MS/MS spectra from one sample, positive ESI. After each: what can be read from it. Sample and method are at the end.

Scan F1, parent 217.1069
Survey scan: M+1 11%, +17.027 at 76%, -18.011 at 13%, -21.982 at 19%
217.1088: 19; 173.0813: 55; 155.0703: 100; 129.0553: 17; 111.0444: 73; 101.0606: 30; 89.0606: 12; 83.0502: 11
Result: [M+H]+ of C10H16O5; a weak lead is Lactone G (AA-DEG), O=C1CCCCC(=O)OCCOCCO1 or something close to it. Retention 14.5 min. CE 35.
Annotated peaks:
  217.1088: precursor
  173.0813: C8H13O4+ loss of C2H4O
  155.0703: C8H11O3+ loss of C2H6O2
  129.0553: C6H9O3+ loss of C4H8O2
  111.0444: C6H7O2+
  101.0606: C5H9O2+
  89.0606: C4H9O2+
  83.0502: C5H7O+
Chance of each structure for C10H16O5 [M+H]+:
  Lactone G (AA-DEG), O=C1CCCCC(=O)OCCOCCO1 (0.31)
  not listed (0.69)

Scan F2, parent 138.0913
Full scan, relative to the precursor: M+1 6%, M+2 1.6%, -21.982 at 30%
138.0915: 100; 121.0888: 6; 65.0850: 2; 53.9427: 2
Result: Tentative composition C8H12NO+. Retention 14.9 min. CE 35.

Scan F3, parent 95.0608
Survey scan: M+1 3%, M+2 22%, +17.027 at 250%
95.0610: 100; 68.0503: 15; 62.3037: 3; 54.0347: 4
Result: The ion is C5H7N2+. Retention 14.9 min. CE 35.
Annotated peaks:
  95.0610: precursor
  68.0503: C4H6N+ loss of HCN
  54.0347: C3H4N+ loss of C2H3N

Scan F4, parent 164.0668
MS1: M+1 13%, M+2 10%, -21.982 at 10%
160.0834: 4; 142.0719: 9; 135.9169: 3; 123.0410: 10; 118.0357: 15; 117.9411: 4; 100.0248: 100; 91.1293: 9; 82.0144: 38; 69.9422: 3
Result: Probably not a sample metabolite as such: magnesium adduct ion, MgC6H10N3O+. Retention 14.7 min. CE 35.

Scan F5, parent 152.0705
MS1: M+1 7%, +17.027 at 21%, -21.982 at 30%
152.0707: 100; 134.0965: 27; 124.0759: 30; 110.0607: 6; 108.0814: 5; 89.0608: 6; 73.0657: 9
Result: The ion is C8H10NO2+. Retention 14.9 min. CE 35.

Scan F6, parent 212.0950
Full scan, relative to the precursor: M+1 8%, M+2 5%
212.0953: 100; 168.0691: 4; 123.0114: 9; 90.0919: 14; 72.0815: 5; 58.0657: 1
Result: The ion is C7H18NO4S+. Likely class: Organic sulfonic acids and derivatives. Retention 14.6 min. CE 35.
Annotated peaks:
  212.0953: precursor
  168.0691: C5H14NO3S+ loss of C2H4O
  123.0114: C3H7O3S+ loss of C4H11NO
  90.0919: C4H12NO+
  72.0815: C4H10N+
  58.0657: C3H8N+
Chance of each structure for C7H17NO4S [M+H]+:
  C[N+](C)(CCO)CCCS(=O)(=O)[O-] (0.30)
  not listed (0.70)

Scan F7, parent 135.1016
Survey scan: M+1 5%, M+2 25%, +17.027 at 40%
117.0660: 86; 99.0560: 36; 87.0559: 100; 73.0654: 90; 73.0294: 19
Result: The ion is C6H15O3+. Much of the strong signal is not assigned to this ion. Retention 14.5 min. CE 35.

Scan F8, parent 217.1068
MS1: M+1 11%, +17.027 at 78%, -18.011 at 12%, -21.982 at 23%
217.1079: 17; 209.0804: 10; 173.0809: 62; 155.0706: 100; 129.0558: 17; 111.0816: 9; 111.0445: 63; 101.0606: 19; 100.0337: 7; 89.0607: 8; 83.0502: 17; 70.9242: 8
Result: [M+H]+ of C10H16O5; a weak lead is Lactone G (AA-DEG), O=C1CCCCC(=O)OCCOCCO1 or something close to it. Retention 14.9 min. CE 35.
Annotated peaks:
  217.1079: precursor
  173.0809: C8H13O4+ loss of C2H4O
  155.0706: C8H11O3+ loss of C2H6O2
  129.0558: C6H9O3+ loss of C4H8O2
  111.0816: C7H11O+
  111.0445: C6H7O2+
  101.0606: C5H9O2+
  89.0607: C4H9O2+
  83.0502: C5H7O+
Chance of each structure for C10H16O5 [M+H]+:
  Lactone G (AA-DEG), O=C1CCCCC(=O)OCCOCCO1 (0.30)
  not listed (0.70)

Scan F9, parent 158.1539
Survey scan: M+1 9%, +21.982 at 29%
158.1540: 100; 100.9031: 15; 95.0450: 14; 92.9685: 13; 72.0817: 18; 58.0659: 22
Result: The ion is C9H20NO+. Retention 14.7 min. CE 35.

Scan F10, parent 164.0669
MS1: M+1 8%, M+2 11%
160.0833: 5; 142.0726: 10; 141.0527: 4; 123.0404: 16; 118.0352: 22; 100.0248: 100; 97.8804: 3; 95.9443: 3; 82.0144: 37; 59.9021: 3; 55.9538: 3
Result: Probably not a sample metabolite as such: magnesium adduct ion, MgC6H10N3O+. Retention 15.1 min. CE 35.

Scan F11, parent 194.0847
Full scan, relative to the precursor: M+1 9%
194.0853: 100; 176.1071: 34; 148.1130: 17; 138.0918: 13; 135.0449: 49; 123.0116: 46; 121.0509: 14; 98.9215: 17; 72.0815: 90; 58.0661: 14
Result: Ion C7H16NO3S+, likely [M+H-H2O]+ of C7H17NO4S; structure open. A better scan would help confirm this. Retention 14.7 min. CE 35.
Annotated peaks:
  194.0853: precursor
  123.0116: C3H7O3S+ loss of C4H9N
  72.0815: C4H10N+
  58.0661: C3H8N+
Chance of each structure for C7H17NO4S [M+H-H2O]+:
  3-[2-hydroxypropyl(methyl)amino]propane-1-sulfonic acid, CC(O)CN(C)CCCS(=O)(=O)O (0.32)
  not listed (0.68)

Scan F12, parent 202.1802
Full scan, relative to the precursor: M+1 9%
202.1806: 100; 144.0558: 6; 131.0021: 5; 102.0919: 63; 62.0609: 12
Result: [M+H]+ of C11H23NO2, probably 4-Hydroxy-1-(2-hydroxyethyl)-2,2,6,6-tetramethylpiperidine, CC1(C)CC(O)CC(C)(C)N1CCO. Retention 15.0 min. CE 35.
Annotated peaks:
  202.1806: precursor
  102.0919: C5H12NO+
  62.0609: C2H8NO+
Chance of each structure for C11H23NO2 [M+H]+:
  4-Hydroxy-1-(2-hydroxyethyl)-2,2,6,6-tetramethylpiperidine, CC1(C)CC(O)CC(C)(C)N1CCO (0.81)
  not listed (0.19)

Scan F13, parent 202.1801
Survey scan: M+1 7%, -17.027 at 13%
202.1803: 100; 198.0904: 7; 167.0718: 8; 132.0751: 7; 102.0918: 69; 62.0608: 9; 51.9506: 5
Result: [M+H]+ of C11H23NO2, probably 4-Hydroxy-1-(2-hydroxyethyl)-2,2,6,6-tetramethylpiperidine, CC1(C)CC(O)CC(C)(C)N1CCO. Retention 14.6 min. CE 35.
Annotated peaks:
  202.1803: precursor
  102.0918: C5H12NO+
  62.0608: C2H8NO+
Chance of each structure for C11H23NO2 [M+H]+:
  4-Hydroxy-1-(2-hydroxyethyl)-2,2,6,6-tetramethylpiperidine, CC1(C)CC(O)CC(C)(C)N1CCO (0.82)
  not listed (0.18)

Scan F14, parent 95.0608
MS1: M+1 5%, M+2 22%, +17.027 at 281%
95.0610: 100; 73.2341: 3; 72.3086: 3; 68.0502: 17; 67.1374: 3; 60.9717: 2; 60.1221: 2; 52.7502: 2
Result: Ion C5H7N2+, likely [M+H]+ of C5H6N2; structure open. A better scan would help confirm this. Retention 14.6 min. CE 35.
Annotated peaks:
  95.0610: precursor
  68.0502: C4H6N+ loss of HCN
Chance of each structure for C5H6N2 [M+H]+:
  1-Vinylimidazole, C=Cn1ccnc1 (0.10)
  3-Pyridinamine, Nc1cccnc1 (0.03)
  not listed (0.87)

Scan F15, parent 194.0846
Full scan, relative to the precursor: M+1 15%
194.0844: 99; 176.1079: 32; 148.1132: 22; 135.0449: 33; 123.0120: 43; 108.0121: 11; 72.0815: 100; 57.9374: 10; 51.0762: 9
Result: Ion C7H16NO3S+, likely [M+H-H2O]+ of C7H17NO4S; structure open. A better scan would help confirm this. Retention 15.1 min. CE 35.
Annotated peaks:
  194.0844: precursor
  123.0120: C3H7O3S+ loss of C4H9N
  108.0121: C2H6NO2S+ loss of C5H10O
  72.0815: C4H10N+
Chance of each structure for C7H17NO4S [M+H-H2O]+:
  3-[2-hydroxypropyl(methyl)amino]propane-1-sulfonic acid, CC(O)CN(C)CCCS(=O)(=O)O (0.32)
  not listed (0.68)

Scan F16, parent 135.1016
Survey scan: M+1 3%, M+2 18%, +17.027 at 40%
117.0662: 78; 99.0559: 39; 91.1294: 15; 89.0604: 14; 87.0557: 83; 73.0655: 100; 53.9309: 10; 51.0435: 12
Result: [M+H]+ of C6H14O3; a weak lead is 2-(2-Ethoxyethoxy)ethanol, CCOCCOCCO or something close to it. Much of the strong signal is not assigned to this ion. Retention 14.9 min. CE 35.

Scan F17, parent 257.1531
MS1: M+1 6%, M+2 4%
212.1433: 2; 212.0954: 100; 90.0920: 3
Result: Tentative composition C12H21N2O4+. This ion alone may not settle the call. Much of the strong signal is not assigned to this ion. Retention 14.6 min. CE 35.

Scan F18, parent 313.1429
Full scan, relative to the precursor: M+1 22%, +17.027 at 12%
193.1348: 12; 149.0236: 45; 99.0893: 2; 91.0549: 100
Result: Likely Benzyl butyl phthalate, CCCCOC(=O)c1ccccc1C(=O)OCc1ccccc1 or a close isomer (C19H20O4, [M+H]+). Retention 14.5 min. CE 35.
Annotated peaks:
  149.0236: C8H5O3+
  91.0549: C7H7+
Chance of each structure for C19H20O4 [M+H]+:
  Benzyl butyl phthalate, CCCCOC(=O)c1ccccc1C(=O)OCc1ccccc1 (0.86)
  not listed (0.14)

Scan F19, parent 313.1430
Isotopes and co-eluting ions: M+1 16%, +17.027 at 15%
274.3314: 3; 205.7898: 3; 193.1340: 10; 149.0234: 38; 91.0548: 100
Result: Likely Benzyl butyl phthalate, CCCCOC(=O)c1ccccc1C(=O)OCc1ccccc1 or a close isomer (C19H20O4, [M+H]+). Retention 14.9 min. CE 35.
Annotated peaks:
  149.0234: C8H5O3+
  91.0548: C7H7+
Chance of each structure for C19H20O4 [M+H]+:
  Benzyl butyl phthalate, CCCCOC(=O)c1ccccc1C(=O)OCc1ccccc1 (0.86)
  not listed (0.14)

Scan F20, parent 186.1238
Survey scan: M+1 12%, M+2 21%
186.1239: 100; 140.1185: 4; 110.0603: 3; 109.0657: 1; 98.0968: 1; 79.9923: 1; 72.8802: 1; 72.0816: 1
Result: Ion C8H16N3O2+, likely [M+H]+ of C8H15N3O2; structure open. Likely class: Carboxylic acids and derivatives. Retention 14.6 min. CE 35.
Annotated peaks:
  186.1239: precursor
  140.1185: C7H14N3+ loss of CH2O2
  110.0603: C6H8NO+ loss of C2H8N2O
  109.0657: C7H9O+ loss of CH7N3O
  98.0968: C6H12N+ loss of C2H4N2O2
  72.0816: C4H10N+
Chance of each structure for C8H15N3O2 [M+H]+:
  CC(C)C(NC1=NCCN1)C(=O)O (in silico) (0.14)
  2-(2-amino-5,6-dihydro-4H-pyrimidin-1-yl)butanoic acid, CCC(C(=O)O)N1CCCN=C1N (0.03)
  not listed (0.83)

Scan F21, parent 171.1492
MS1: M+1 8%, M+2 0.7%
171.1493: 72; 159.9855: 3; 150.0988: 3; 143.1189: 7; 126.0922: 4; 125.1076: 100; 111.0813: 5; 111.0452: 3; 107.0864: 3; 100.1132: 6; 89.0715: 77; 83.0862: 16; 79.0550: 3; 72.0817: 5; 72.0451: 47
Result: Ion C9H19N2O+, likely [M+H]+ of C9H18N2O; structure open. Retention 15.1 min. CE 35.
Annotated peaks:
  171.1493: precursor
  143.1189: C7H15N2O+ loss of C2H4
  125.1076: C7H13N2+ loss of C2H6O
  111.0813: C7H11O+ loss of C2H8N2
  100.1132: C6H14N+ loss of C3H5NO
  89.0715: C3H9N2O+ loss of C6H10
  83.0862: C6H11+ loss of C3H8N2O
  72.0817: C4H10N+ loss of C5H9NO
  72.0451: C3H6NO+ loss of C6H13N

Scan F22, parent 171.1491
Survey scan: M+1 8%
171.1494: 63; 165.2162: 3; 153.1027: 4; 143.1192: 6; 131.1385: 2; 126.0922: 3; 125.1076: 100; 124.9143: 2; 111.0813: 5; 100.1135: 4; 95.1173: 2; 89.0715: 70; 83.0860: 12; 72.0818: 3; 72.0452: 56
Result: Ion C9H19N2O+, likely [M+H]+ of C9H18N2O; structure open. Retention 14.7 min. CE 35.
Annotated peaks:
  171.1494: precursor
  143.1192: C7H15N2O+ loss of C2H4
  125.1076: C7H13N2+ loss of C2H6O
  111.0813: C7H11O+ loss of C2H8N2
  100.1135: C6H14N+ loss of C3H5NO
  89.0715: C3H9N2O+ loss of C6H10
  83.0860: C6H11+ loss of C3H8N2O
  72.0452: C3H6NO+ loss of C6H13N

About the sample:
Source: Mus musculus
Acquired on: Thermo Q Exactive Orbitrap
Treatment: IL-2 and IL-15 stimulation
Material: primary NK cells from spleen
Study: Primary human and mouse NK cell metabolomics
